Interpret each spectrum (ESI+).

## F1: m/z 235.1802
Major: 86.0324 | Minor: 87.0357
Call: Tentative composition C14H23N2O+. Much of the strong signal is not assigned to this ion. tR 2448 s. CE 35.

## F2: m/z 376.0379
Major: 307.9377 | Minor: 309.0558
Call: Ion formula C15H17Cl3N3O2+; adduct and structure open. This scan alone may not settle the call. Much of the strong signal is not assigned to this ion. tR 2448 s. CE 35.

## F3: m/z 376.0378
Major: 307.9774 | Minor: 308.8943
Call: [M+H]+ of C15H16Cl3N3O2; best candidate, uncertain: Prochloraz, CCCN(CCOc1c(Cl)cc(Cl)cc1Cl)C(=O)n1ccnc1. Class: Phenol ethers. This scan alone may not settle the call. tR 2449 s. CE 35.
Ranked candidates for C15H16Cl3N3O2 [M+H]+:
  Prochloraz, CCCN(CCOc1c(Cl)cc(Cl)cc1Cl)C(=O)n1ccnc1, p=0.69
  none of these, p=0.31

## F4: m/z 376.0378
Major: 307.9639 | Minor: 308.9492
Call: [M+H]+ of C15H16Cl3N3O2; best candidate, uncertain: Prochloraz, CCCN(CCOc1c(Cl)cc(Cl)cc1Cl)C(=O)n1ccnc1. This scan alone may not settle the call. tR 2451 s. CE 35.
Ranked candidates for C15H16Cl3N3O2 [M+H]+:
  Prochloraz, CCCN(CCOc1c(Cl)cc(Cl)cc1Cl)C(=O)n1ccnc1, p=0.69
  none of these, p=0.31

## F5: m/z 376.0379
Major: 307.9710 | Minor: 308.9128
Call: Tentative composition C15H17Cl3N3O2+. Much of the strong signal is not assigned to this ion. tR 2453 s. CE 35.

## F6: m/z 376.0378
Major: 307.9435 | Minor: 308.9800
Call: Ion formula C15H17Cl3N3O2+; adduct and structure open. This scan alone may not settle the call. Much of the strong signal is not assigned to this ion. tR 2454 s. CE 35.

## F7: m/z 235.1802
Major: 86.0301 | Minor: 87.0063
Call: Tentative composition C14H23N2O+. Much of the strong signal is not assigned to this ion. tR 2456 s. CE 35.

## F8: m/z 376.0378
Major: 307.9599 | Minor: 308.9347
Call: Ion formula C15H17Cl3N3O2+; adduct and structure open. This scan alone may not settle the call. Much of the strong signal is not assigned to this ion. tR 2456 s. CE 35.

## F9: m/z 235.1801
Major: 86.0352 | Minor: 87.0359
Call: Tentative composition C14H23N2O+. Much of the strong signal is not assigned to this ion. tR 2457 s. CE 35.

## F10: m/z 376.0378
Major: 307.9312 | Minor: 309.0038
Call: Ion formula C15H17Cl3N3O2+; adduct and structure open. This scan alone may not settle the call. Much of the strong signal is not assigned to this ion. tR 2458 s. CE 35.

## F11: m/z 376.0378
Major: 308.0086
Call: Ion formula C15H17Cl3N3O2+; adduct and structure open. This scan alone may not settle the call. Much of the strong signal is not assigned to this ion. tR 2459 s. CE 35.

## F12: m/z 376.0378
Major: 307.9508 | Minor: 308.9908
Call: Ion formula C15H17Cl3N3O2+; adduct and structure open. This scan alone may not settle the call. Much of the strong signal is not assigned to this ion. tR 2461 s. CE 35.

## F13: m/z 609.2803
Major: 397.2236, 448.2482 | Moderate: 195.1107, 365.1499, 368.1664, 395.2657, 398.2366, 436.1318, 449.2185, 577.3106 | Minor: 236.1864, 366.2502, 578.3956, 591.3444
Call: [M+H]+ of C33H40N2O9; best candidate, uncertain: Reserpine, COC(=O)C1C2CC3c4[nH]c5cc(OC)ccc5c4CCN3CC2CC(OC(=O)c2cc(OC)c(OC)c(OC)c2)C1OC. This scan alone may not settle the call. tR 2461 s. CE 35.
Ranked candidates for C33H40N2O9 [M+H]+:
  Reserpine, COC(=O)C1C2CC3c4[nH]c5cc(OC)ccc5c4CCN3CC2CC(OC(=O)c2cc(OC)c(OC)c(OC)c2)C1OC, p=0.56
  Methoserpidine, COC(=O)C1C2CC3c4[nH]c5ccc(OC)cc5c4CCN3CC2CC(OC(=O)c2cc(OC)c(OC)c(OC)c2)C1OC, p=0.11
  none of these, p=0.33

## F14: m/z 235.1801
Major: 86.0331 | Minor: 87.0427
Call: Tentative composition C14H23N2O+. Much of the strong signal is not assigned to this ion. tR 2462 s. CE 35.

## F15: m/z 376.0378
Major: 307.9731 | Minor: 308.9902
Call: [M+H]+ of C15H16Cl3N3O2; best candidate, uncertain: Prochloraz, CCCN(CCOc1c(Cl)cc(Cl)cc1Cl)C(=O)n1ccnc1. This scan alone may not settle the call. tR 2462 s. CE 35.
Ranked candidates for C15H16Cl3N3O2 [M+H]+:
  Prochloraz, CCCN(CCOc1c(Cl)cc(Cl)cc1Cl)C(=O)n1ccnc1, p=0.68
  none of these, p=0.32

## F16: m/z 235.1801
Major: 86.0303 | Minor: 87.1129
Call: Tentative composition C14H23N2O+. Much of the strong signal is not assigned to this ion. tR 2464 s. CE 35.

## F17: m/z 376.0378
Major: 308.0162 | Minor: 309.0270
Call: [M+H]+ of C15H16Cl3N3O2; best candidate, uncertain: Prochloraz, CCCN(CCOc1c(Cl)cc(Cl)cc1Cl)C(=O)n1ccnc1. This scan alone may not settle the call. tR 2464 s. CE 35.
Ranked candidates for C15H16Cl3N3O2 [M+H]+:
  Prochloraz, CCCN(CCOc1c(Cl)cc(Cl)cc1Cl)C(=O)n1ccnc1, p=0.69
  none of these, p=0.31

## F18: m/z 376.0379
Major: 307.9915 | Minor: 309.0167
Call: Ion formula C15H17Cl3N3O2+; adduct and structure open. This scan alone may not settle the call. Much of the strong signal is not assigned to this ion. tR 2466 s. CE 35.

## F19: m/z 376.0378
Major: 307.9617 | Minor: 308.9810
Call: Ion formula C15H17Cl3N3O2+; adduct and structure open. This scan alone may not settle the call. Much of the strong signal is not assigned to this ion. tR 2467 s. CE 35.

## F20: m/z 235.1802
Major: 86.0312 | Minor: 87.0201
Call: Tentative composition C14H23N2O+. Much of the strong signal is not assigned to this ion. tR 2469 s. CE 35.

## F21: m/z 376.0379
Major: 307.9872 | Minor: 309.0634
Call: [M+H]+ of C15H16Cl3N3O2; best candidate, uncertain: Prochloraz, CCCN(CCOc1c(Cl)cc(Cl)cc1Cl)C(=O)n1ccnc1. This scan alone may not settle the call. tR 2469 s. CE 35.
Ranked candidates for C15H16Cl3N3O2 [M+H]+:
  Prochloraz, CCCN(CCOc1c(Cl)cc(Cl)cc1Cl)C(=O)n1ccnc1, p=0.69
  none of these, p=0.31

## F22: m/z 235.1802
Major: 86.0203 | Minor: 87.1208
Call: Tentative composition C14H23N2O+. Much of the strong signal is not assigned to this ion. tR 2470 s. CE 35.

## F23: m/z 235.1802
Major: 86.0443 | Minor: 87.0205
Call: Tentative composition C14H23N2O+. Much of the strong signal is not assigned to this ion. tR 2472 s. CE 35.

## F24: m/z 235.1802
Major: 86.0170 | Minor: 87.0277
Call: Tentative composition C14H23N2O+. Much of the strong signal is not assigned to this ion. tR 2473 s. CE 35.

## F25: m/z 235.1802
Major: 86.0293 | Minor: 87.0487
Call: Tentative composition C14H23N2O+. Much of the strong signal is not assigned to this ion. tR 2475 s. CE 35.

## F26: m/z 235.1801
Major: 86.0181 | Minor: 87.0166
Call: Tentative composition C14H23N2O+. Much of the strong signal is not assigned to this ion. tR 2477 s. CE 35.

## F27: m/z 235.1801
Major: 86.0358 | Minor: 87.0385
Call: Tentative composition C14H23N2O+. Much of the strong signal is not assigned to this ion. tR 2480 s. CE 35.

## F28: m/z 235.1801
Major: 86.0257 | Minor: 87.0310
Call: Tentative composition C14H23N2O+. Much of the strong signal is not assigned to this ion. tR 2485 s. CE 35.

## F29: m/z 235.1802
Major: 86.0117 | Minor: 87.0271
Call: Tentative composition C14H23N2O+. Much of the strong signal is not assigned to this ion. tR 2486 s. CE 35.

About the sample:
Study organism: Cucurbita maxima
Acquired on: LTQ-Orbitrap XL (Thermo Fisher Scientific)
Sample metadata: treatment: boiled; organism: Cucurbita maxima; isolate: KDRI2022_SE67_CM0001; tissue: fruit
Dataset: LC-MS analysis of boiled squash
Accession: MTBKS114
